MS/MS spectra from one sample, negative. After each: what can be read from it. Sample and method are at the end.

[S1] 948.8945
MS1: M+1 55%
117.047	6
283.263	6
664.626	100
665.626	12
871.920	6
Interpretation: Best ion formula, uncertain: C60H118NO6-. This scan alone may not settle the call. Confidence 0.71. RT 18.8 min. Collision energy 30.
Annotated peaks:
664.626 C42H82NO4-

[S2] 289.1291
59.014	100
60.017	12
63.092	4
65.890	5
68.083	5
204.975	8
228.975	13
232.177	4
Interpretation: Best ion formula, uncertain: C13H21O7-. This scan alone may not settle the call. Confidence 0.79. The spectrum may be mixed. RT 18.8 min. Collision energy 30.
Annotated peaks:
59.014 C2H3O2-

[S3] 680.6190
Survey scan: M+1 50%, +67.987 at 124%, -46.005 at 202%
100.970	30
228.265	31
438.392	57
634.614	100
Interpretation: The ion is C42H82NO5-. RT 18.8 min. Collision energy 30.

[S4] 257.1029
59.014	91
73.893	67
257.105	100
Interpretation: The ion is C12H17O6-. This scan alone may not settle the call. Confidence 0.96. The spectrum may be mixed. RT 18.8 min. Collision energy 30.
Annotated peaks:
59.014 C2H3O2-
257.105 C12H17O6- (precursor)

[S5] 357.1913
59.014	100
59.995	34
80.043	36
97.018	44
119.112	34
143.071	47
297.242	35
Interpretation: The ion is C18H29O7-. This scan alone may not settle the call. Some main peaks are unassigned, so the spectrum may be mixed. The spectrum may be mixed. RT 18.8 min. Collision energy 30.

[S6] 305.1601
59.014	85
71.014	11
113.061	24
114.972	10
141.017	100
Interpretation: Best ion formula, uncertain: C14H25O7-. This scan alone may not settle the call. Confidence 0.71. The spectrum may be mixed. RT 18.8 min. Collision energy 30.
Annotated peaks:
59.014 C2H3O2-
71.014 C3H3O2-
113.061 C6H9O2-

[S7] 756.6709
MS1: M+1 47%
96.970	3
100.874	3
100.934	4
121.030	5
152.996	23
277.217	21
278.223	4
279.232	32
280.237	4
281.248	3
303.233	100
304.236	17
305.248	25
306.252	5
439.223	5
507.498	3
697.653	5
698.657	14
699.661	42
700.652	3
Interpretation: Likely formula C43H87NO5 ([M+CH3COO]-, ion C45H90NO7-). Likely class: Sphingolipids. This scan alone may not settle the call. Confidence 0.91. RT 18.8 min. Collision energy 30.
Annotated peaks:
121.030 C7H5O2-
277.217 C18H29O2-
279.232 C18H31O2-
303.233 C20H31O2-
305.248 C20H33O2-

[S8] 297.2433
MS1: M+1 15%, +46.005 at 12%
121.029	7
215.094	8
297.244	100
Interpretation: The ion is C18H33O3-. This scan alone may not settle the call. RT 18.8 min. Collision energy 30.

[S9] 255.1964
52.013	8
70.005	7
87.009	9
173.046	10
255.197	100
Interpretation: Best ion formula, uncertain: C15H27O3-. The spectrum may be mixed. RT 18.8 min. Collision energy 30.

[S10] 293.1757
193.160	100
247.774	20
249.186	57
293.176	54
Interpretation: Likely formula C17H26O4 ([M-H]-, ion C17H25O4-). Confidence 0.83. RT 18.8 min. Collision energy 30.
Candidates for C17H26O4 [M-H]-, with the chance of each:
CC(C(=O)O)C(=O)OC1(C(C)C)C2CC3CC(C2)CC1C3: 0.09
CC(C(=O)O)C(=O)OC1(C(C)C)CC2CC1C1CCCC21: 0.04
other: 0.87
Annotated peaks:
193.160 C13H21O-
249.186 C16H25O2- loss of CO2
293.176 C17H25O4- (precursor)

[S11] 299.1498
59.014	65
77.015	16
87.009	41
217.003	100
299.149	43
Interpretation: The ion is C15H23O6-. This ion alone may not settle the call. The spectrum may be mixed. RT 18.8 min. Collision energy 30.

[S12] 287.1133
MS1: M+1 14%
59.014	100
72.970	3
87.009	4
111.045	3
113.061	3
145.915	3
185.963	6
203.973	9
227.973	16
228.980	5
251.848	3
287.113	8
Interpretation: Best ion formula, uncertain: C13H19O7-. Confidence 0.56. RT 18.8 min. Collision energy 30.
Annotated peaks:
59.014 C2H3O2-
287.113 C13H19O7- (precursor)

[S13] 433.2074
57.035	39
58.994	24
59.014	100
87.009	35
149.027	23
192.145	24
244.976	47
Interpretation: Best ion formula, uncertain: C20H33O10-. This scan alone may not settle the call. Confidence 0.83. The spectrum may be mixed. RT 18.8 min. Collision energy 30.
Annotated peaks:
57.035 C3H5O-
59.014 C2H3O2-
87.009 C3H3O3-

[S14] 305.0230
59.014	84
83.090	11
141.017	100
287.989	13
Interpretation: Likely salt cluster ion: C8H12O8Na3-. Confidence 0.97. The spectrum may be mixed. RT 18.8 min. Collision energy 30.

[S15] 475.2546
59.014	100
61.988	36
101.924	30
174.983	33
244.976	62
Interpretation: Best ion formula, uncertain: C23H39O10-. This ion alone may not settle the call. Some main peaks are unassigned, so the spectrum may be mixed. The spectrum may be mixed. RT 18.8 min. Collision energy 30.

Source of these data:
Mass spectrometer: Thermo Orbitrap ID-X Tribrid
Preparation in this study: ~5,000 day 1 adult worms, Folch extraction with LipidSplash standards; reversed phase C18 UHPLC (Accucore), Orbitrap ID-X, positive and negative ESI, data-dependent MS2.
This injection: method: negative mode lipidomics, C18; run type: pooled QC; material: Worms; chromatography: Reversed phase; Thermo Accucore Vanquish C18+ UHPLC (100 x 2.1mm, 1.5um)
Data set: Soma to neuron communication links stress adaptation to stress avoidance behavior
